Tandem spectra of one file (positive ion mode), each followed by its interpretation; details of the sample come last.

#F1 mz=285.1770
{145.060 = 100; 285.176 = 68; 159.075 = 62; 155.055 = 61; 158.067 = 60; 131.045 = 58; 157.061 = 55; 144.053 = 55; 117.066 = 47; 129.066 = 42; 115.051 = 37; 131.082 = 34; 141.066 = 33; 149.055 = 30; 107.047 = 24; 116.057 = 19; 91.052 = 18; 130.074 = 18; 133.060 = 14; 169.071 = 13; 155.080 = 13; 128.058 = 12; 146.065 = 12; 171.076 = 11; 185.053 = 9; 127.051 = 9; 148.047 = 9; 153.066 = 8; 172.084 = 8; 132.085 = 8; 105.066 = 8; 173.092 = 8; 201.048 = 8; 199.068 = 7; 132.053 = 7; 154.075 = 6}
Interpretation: Unknown. tR 469 s.

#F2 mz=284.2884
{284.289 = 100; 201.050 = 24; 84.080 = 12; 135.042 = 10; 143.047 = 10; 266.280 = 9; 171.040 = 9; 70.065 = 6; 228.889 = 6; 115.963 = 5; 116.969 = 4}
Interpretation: Low-mass fragments fit 84.080 C5H10N+, 70.065 C4H8N+. Commonly read as 84.080 (lysine or pipecolate immonium), 70.065 (proline immonium), though other structures fit. tR 588 s.

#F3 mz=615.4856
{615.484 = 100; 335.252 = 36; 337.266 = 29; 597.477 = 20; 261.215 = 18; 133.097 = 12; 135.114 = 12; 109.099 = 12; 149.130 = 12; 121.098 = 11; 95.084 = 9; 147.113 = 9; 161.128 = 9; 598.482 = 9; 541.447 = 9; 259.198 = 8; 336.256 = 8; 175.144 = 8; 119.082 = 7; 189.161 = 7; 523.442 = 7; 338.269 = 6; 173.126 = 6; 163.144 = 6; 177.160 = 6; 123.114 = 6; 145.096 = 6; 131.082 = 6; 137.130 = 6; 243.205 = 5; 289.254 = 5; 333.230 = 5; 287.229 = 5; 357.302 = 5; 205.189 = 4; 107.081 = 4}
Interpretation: Losses from the precursor: H2O to 597.477. Low-mass fragments fit 145.096 C6H13N2O2+, 107.081 C3H11N2O2+. tR 598 s.

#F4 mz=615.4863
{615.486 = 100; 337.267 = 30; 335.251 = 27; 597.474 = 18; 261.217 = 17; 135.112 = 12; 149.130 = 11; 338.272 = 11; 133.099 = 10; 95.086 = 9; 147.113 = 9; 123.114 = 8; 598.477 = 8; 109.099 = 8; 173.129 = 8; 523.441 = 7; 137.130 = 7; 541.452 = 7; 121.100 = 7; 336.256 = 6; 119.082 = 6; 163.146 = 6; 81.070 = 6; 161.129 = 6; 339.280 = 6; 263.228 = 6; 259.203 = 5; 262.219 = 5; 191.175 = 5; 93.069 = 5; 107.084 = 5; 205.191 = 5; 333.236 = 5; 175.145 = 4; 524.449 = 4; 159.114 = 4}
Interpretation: Losses from the precursor: H2O to 597.474. Low-mass fragments fit 135.112 C5H15N2O2+, 95.086 C7H11+, 93.069 C7H9+, 81.070 C6H9+. tR 631 s.

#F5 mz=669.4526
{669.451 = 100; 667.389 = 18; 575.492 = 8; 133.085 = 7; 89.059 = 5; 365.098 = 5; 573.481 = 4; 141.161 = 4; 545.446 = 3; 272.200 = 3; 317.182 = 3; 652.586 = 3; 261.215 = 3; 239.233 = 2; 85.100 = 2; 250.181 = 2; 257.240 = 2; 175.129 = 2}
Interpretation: Low-mass fragments fit 89.059 C4H9O2+, 85.100 C6H13+. Commonly read as 89.059 (polyethylene glycol unit), though other structures fit. tR 634 s.

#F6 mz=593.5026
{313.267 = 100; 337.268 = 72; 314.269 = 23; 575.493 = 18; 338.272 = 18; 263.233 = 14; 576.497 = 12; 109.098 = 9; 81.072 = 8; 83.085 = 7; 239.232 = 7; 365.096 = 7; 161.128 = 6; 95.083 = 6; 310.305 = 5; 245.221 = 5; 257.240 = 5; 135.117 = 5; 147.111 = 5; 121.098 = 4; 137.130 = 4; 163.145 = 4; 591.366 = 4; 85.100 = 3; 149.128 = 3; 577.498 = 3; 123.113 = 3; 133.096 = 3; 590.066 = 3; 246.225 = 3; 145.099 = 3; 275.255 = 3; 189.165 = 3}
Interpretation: Losses from the precursor: H2O to 575.493. Low-mass fragments fit 83.085 C6H11+. tR 639 s.

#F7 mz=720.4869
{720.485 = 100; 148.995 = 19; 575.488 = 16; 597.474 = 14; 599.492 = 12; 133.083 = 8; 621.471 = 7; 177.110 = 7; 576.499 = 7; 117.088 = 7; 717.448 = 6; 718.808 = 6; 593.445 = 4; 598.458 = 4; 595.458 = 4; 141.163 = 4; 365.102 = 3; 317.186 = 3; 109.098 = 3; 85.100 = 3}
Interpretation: Low-mass fragments fit 141.163 C10H21+, 85.100 C6H13+. tR 641 s.

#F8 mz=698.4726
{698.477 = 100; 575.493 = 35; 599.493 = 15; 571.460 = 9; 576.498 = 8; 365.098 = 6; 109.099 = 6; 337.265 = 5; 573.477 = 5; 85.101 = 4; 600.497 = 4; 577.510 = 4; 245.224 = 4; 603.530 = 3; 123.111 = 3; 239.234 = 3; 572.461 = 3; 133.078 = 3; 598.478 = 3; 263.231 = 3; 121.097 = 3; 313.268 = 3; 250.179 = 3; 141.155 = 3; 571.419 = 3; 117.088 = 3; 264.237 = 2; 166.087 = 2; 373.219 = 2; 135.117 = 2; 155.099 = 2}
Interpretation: Low-mass fragments fit 166.087 C9H12NO2+, 135.117 C10H15+, 85.101 C6H13+. tR 646 s.

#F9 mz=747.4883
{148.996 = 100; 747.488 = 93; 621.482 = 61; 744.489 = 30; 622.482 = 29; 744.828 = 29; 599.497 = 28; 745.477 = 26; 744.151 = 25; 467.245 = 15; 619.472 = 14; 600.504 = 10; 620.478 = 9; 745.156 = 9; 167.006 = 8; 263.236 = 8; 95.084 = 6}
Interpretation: Composition C41H73NaO8P+; not identified further. tR 766 s.

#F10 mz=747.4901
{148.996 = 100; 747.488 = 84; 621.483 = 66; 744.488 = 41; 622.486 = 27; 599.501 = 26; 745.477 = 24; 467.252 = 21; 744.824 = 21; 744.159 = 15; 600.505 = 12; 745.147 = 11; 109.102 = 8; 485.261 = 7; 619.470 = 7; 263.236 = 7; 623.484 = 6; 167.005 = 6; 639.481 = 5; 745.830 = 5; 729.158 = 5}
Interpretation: Tentatively CCCCCC=CCC=CCCCCCCCC(=O)OCC(COP(=O)(O)OCC)OC(=O)CCCCCCCC=CCC=CCCCCC or a related isomer (C41H73O8P, [M+Na]+). Class: Glycerophospholipids. Estimated probability 0.50. tR 767 s.
Structure candidates for C41H73O8P [M+Na]+, most likely first: 0.50 CCCCCC=CCC=CCCCCCCCC(=O)OCC(COP(=O)(O)OCC)OC(=O)CCCCCCCC=CCC=CCCCCC; 0.07 CCCC=CCC=CCCCCCCCC(=O)OCC(COP(=O)(O)OCC)OC(=O)CCCCCCCCCC=CCC=CCCCCC; 0.03 CCCCC=CCC=CCCCCCCCC(=O)OCC(COP(=O)(O)OCC)OC(=O)CCCCCCCC=CCC=CCCCCCC; 0.40 not listed

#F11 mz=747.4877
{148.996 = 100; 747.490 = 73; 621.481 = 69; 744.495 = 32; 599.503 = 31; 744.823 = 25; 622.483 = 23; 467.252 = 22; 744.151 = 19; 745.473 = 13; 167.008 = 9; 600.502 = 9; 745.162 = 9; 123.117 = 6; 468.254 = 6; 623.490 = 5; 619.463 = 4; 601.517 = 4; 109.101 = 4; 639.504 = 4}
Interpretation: Tentatively CCCCCC=CCC=CCCCCCCCC(=O)OCC(COP(=O)(O)OCC)OC(=O)CCCCCCCC=CCC=CCCCCC or a related isomer (C41H73O8P, [M+Na]+). Class: Glycerophospholipids. Estimated probability 0.51. tR 770 s.
Structure candidates for C41H73O8P [M+Na]+, most likely first: 0.51 CCCCCC=CCC=CCCCCCCCC(=O)OCC(COP(=O)(O)OCC)OC(=O)CCCCCCCC=CCC=CCCCCC; 0.07 CCCC=CCC=CCCCCCCCC(=O)OCC(COP(=O)(O)OCC)OC(=O)CCCCCCCCCC=CCC=CCCCCC; 0.03 CCCCC=CCC=CCCCCCCCC(=O)OCC(COP(=O)(O)OCC)OC(=O)CCCCCCCC=CCC=CCCCCCC; 0.39 not listed

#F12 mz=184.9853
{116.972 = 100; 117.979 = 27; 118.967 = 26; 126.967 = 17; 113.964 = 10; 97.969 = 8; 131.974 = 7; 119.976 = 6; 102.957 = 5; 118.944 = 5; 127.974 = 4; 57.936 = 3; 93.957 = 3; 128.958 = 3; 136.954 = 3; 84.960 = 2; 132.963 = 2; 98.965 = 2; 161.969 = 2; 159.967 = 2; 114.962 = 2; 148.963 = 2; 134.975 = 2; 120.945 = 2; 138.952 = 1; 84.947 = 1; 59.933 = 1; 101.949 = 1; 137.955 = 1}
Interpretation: Likely inorganic or metal-containing ion. Estimated probability 0.80. tR 794 s.

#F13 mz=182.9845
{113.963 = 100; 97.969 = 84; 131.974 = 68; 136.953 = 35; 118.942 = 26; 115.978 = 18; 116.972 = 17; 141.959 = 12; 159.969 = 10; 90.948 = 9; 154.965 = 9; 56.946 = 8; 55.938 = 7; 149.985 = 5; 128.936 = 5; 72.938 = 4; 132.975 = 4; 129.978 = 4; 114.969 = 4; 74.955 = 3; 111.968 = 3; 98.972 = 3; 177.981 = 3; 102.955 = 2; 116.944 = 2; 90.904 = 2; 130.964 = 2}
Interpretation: Likely inorganic or metal-containing ion. Estimated probability 0.80. tR 805 s.

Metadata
Source given for the study: food metagenome
Instrument: maXis
Run details: material: food; method: C18 reverse phase, positive ESI, maXis Impact HD
Project: GFOP - Food - Plate1-26;28
Keywords: Food, Global FoodOmics, GFOP, Beverage
